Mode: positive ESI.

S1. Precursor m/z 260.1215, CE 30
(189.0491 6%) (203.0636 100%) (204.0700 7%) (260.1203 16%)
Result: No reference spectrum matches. Ranked ion formulas (unconfirmed): C14H18N3S+ 0.76. Retention time: 1.3 min.

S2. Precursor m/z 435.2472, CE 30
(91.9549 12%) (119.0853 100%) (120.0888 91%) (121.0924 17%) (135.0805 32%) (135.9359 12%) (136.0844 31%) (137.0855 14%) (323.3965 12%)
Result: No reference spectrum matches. No confident formula. By mass alone: 135.0805 C9H11O+, 119.0853 C9H11+. Retention time: 1.3 min.

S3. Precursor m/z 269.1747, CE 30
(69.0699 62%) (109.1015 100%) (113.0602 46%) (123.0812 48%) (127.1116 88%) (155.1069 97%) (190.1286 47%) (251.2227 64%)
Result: Best ion formula, uncertain: C15H25O4+. The spectrum may be mixed. Retention time: 1.3 min.
Assigned peaks: 69.0699 C5H9+ | 109.1015 C8H13+ | 113.0602 C6H9O2+ | 123.0812 C8H11O+ | 127.1116 C8H15O+ | 155.1069 C9H15O2+

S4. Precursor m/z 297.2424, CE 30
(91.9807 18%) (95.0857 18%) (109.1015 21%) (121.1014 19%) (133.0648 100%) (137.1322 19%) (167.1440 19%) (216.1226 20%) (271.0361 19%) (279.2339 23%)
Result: A weak lead: FA 18:2;O, C18H32O3, [M+H]+. The spectrum may be mixed. Retention time: 1.3 min.
Assigned peaks: 95.0857 C7H11+ | 109.1015 C8H13+ | 121.1014 C9H13+ | 133.0648 C9H9O+ | 137.1322 C10H17+

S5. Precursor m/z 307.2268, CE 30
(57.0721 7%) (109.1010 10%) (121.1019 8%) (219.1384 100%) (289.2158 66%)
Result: Ion C19H31O3+, likely [M+H]+ of C19H30O3; structure open. Retention time: 1.3 min.
Assigned peaks: 109.1010 C8H13+ | 121.1019 C9H13+ | 219.1384 C14H19O2+ (loss of C5H12O) | 289.2158 C19H29O2+ (loss of H2O)

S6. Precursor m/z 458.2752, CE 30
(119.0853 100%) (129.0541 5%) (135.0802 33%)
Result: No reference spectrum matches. Ranked ion formulas (unconfirmed): C23H40NO8+ 0.77. Assuming C23H40NO8+: assigned ions: 135.0802 C9H11O+, 129.0541 C6H9O3+, 119.0853 C9H11+. The spectrum may be mixed. Retention time: 1.3 min.

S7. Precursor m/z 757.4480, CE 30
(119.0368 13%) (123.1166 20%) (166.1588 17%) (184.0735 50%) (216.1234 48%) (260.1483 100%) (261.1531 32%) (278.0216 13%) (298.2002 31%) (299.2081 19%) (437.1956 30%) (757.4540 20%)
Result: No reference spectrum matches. No confident formula. By mass alone: 166.1588 C11H20N+, 123.1166 C9H15+. Retention time: 1.3 min.

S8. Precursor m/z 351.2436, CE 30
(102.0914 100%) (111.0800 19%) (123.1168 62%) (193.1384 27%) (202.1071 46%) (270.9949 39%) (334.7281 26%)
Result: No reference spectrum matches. No confident formula. By mass alone: 123.1168 C9H15+, 111.0800 C7H11O+, 102.0914 C5H12NO+. The spectrum may be mixed. Retention time: 1.3 min.

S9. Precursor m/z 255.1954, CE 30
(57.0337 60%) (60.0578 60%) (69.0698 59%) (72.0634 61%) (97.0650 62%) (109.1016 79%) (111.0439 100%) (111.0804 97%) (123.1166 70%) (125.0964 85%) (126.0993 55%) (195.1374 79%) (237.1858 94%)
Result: Ion C15H27O3+, likely [M+H]+ of C15H26O3; structure open. Retention time: 1.3 min.
Assigned peaks: 57.0337 C3H5O+ | 69.0698 C5H9+ | 97.0650 C6H9O+ | 109.1016 C8H13+ | 111.0439 C6H7O2+ | 111.0804 C7H11O+ | 123.1166 C9H15+ | 125.0964 C8H13O+ | 195.1374 C12H19O2+ (loss of C3H8O)

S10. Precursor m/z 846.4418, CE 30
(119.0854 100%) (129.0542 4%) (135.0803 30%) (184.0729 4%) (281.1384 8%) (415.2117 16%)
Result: Best ion formula, uncertain: C48H64NO12+. Another ion of the same compound would help confirm this. Retention time: 1.3 min.
Assigned peaks: 119.0854 C9H11+ | 129.0542 C6H9O3+ | 135.0803 C9H11O+ | 281.1384 C15H21O5+ | 415.2117 C24H31O6+

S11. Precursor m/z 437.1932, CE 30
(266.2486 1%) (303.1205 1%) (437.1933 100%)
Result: Best ion formula, uncertain: C24H30NaO6+. This scan alone may not settle the call. Retention time: 1.3 min.
Assigned peaks: 303.1205 C15H20NaO5+ | 437.1933 precursor

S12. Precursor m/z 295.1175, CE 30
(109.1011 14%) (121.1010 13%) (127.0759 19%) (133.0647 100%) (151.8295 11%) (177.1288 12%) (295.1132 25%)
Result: Ion formula C15H19O6+; adduct and structure open. This scan alone may not settle the call. Retention time: 1.3 min.
Assigned peaks: 109.1011 C8H13+ | 121.1010 C9H13+ | 127.0759 C7H11O2+ | 133.0647 C9H9O+

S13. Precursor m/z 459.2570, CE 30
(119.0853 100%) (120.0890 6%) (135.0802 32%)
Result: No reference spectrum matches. No confident formula. By mass alone: 135.0802 C9H11O+, 119.0853 C9H11+. Retention time: 1.3 min.

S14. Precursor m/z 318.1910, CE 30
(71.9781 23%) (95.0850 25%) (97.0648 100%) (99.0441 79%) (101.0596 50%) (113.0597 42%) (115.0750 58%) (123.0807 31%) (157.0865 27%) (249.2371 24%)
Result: Best ion formula, uncertain: C15H28NO6+. Retention time: 1.3 min.
Assigned peaks: 95.0850 C7H11+ | 97.0648 C6H9O+ | 99.0441 C5H7O2+ | 101.0596 C5H9O2+ | 113.0597 C6H9O2+ | 115.0750 C6H11O2+ | 123.0807 C8H11O+ | 157.0865 C8H13O3+

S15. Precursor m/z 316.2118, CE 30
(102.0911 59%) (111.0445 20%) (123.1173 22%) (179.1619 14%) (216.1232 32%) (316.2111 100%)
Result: Tentatively COC(=O)CCC(=O)OCCN1C(C)(C)CC(O)CC1(C)C (C16H29NO5, [M+H]+). Retention time: 1.3 min.
Candidates for C16H29NO5 [M+H]+, with the chance of each: COC(=O)CCC(=O)OCCN1C(C)(C)CC(O)CC1(C)C: 0.52 | C=C(CC(=O)OC)OOCCN1C(C)(C)CC(O)CC1(C)C: 0.05 | other: 0.43
Assigned peaks: 102.0911 C5H12NO+ | 111.0445 C6H7O2+ | 123.1173 C9H15+ | 216.1232 C10H18NO4+ | 316.2111 precursor

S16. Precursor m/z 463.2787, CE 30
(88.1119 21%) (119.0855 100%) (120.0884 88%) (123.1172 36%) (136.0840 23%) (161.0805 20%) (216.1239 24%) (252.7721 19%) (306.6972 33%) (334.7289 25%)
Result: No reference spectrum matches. No confident formula. By mass alone: 161.0805 C7H13O4+, 119.0855 C9H11+, 88.1119 C5H14N+. The spectrum may be mixed. Retention time: 1.3 min.

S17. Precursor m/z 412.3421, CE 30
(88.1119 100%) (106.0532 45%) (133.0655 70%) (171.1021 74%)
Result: Best ion formula, uncertain: C24H46NO4+. Retention time: 1.3 min.
Assigned peaks: 88.1119 C5H14N+ | 133.0655 C9H9O+ | 171.1021 C9H15O3+

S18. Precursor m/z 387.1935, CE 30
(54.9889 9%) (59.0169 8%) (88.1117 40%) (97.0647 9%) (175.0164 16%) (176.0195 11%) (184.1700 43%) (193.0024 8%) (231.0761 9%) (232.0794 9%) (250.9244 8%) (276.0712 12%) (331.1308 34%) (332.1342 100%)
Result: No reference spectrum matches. No confident formula. Neutral losses: C4H8 to 331.1308. By mass alone: 97.0647 C6H9O+, 88.1117 C5H14N+. Retention time: 1.3 min.

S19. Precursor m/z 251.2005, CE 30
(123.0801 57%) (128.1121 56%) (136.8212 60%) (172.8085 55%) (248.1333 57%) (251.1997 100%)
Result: Best ion formula, uncertain: C16H27O2+. This scan alone may not settle the call. Much of the strong signal is not assigned to this ion. Retention time: 1.3 min.

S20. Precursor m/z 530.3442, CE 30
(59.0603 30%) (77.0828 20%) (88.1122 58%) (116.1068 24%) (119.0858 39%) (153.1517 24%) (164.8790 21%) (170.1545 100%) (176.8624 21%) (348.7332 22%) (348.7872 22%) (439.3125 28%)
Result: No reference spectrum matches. No confident formula. By mass alone: 119.0858 C9H11+, 116.1068 C6H14NO+, 88.1122 C5H14N+, 59.0603 C2H7N2+. Retention time: 1.3 min.

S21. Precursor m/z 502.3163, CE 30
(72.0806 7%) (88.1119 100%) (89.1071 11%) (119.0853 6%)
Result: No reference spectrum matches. No confident formula. By mass alone: 119.0853 C9H11+, 89.1071 C4H13N2+, 88.1119 C5H14N+, 72.0806 C4H10N+. Retention time: 1.3 min.

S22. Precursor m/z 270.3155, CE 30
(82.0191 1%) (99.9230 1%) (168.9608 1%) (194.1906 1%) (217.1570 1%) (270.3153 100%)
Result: Best ion formula, uncertain: C18H40N+. This scan alone may not settle the call. Retention time: 1.3 min.

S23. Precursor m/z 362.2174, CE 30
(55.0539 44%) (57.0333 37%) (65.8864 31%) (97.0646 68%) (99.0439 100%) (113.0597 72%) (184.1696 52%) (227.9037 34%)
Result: Ion formula C17H32NO7+; adduct and structure open. This scan alone may not settle the call. Retention time: 1.3 min.
Assigned peaks: 55.0539 C4H7+ | 57.0333 C3H5O+ | 97.0646 C6H9O+ | 99.0439 C5H7O2+ | 113.0597 C6H9O2+ | 184.1696 C11H22NO+

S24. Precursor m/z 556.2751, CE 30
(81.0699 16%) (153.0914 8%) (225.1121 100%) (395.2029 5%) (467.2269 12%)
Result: Ion C27H42NO11+, likely [M+NH4]+ of C27H38O11; structure open. Class: Carboxylic acids and derivatives. Retention time: 1.3 min.
Candidates for C27H38O11 [M+NH4]+, with the chance of each: C=CC(=O)OCC(CC)(COCCC(=O)OCC(CC)(COC(=O)C=C)COC(=O)C=C)COC(=O)C=C: 0.46 | C=CC(=O)OCCC(=O)OCC(CC)(COCC(CC)(COC(=O)C=C)COC(=O)C=C)COC(=O)C=C (in silico): 0.04 | other: 0.50
Assigned peaks: 81.0699 C6H9+ | 153.0914 C9H13O2+ | 225.1121 C12H17O4+ | 467.2269 C24H35O9+ (loss of C3H7NO2)

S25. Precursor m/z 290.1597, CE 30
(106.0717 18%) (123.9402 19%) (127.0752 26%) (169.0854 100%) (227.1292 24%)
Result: Best ion formula, uncertain: C13H24NO6+. Retention time: 1.3 min.
Candidates for C13H23NO6 [M+H]+, with the chance of each: diethyl 2-[(2S)-4-methyl-1-nitropentan-2-yl]propanedioate, CCOC(=O)C(C(=O)OCC)C(CC(C)C)C[N+](=O)[O-]: 0.26 | other: 0.74
Assigned peaks: 127.0752 C7H11O2+ | 169.0854 C9H13O3+

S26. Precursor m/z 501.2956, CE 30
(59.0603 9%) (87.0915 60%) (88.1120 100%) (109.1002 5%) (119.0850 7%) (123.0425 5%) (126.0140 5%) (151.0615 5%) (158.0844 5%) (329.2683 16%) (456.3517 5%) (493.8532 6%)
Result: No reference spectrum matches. No confident formula. By mass alone: 119.0850 C9H11+, 88.1120 C5H14N+, 87.0915 C4H11N2+, 59.0603 C2H7N2+. Retention time: 1.3 min.

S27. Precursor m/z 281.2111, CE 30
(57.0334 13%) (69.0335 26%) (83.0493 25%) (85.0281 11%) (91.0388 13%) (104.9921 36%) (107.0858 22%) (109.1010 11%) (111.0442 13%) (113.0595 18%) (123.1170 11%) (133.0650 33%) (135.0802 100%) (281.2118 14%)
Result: Best ion formula, uncertain: C17H29O3+. The spectrum may be mixed. Retention time: 1.3 min.
Assigned peaks: 57.0334 C3H5O+ | 69.0335 C4H5O+ | 83.0493 C5H7O+ | 85.0281 C4H5O2+ | 91.0388 C3H7O3+ | 107.0858 C8H11+ | 109.1010 C8H13+ | 111.0442 C6H7O2+ | 113.0595 C6H9O2+ | 123.1170 C9H15+ | 133.0650 C9H9O+ | 135.0802 C9H11O+ | 281.2118 precursor

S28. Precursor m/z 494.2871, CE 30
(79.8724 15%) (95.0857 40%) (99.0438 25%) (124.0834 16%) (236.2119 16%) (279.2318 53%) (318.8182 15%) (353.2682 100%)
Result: Best ion formula, uncertain: C23H45NO8P+. Class: Glycerophospholipids. This scan alone may not settle the call. Retention time: 1.3 min.
Assigned peaks: 95.0857 C7H11+ | 99.0438 C5H7O2+ | 279.2318 C18H31O2+ | 353.2682 C21H37O4+

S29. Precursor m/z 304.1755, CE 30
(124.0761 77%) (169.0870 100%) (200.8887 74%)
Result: Best ion formula, uncertain: C14H26NO6+. This scan alone may not settle the call. Retention time: 1.3 min.

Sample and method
Species: Caenorhabditis elegans
Instrument: Thermo Orbitrap ID-X Tribrid
Method: positive mode lipidomics, C18
Genotype: wild type
Time: day 1 adult
Material: whole worms (day 1 adults)
Medium: NGM plates with OP50, 51 mM NaCl
Run details: sample source: C.Elegans tissue
Dataset: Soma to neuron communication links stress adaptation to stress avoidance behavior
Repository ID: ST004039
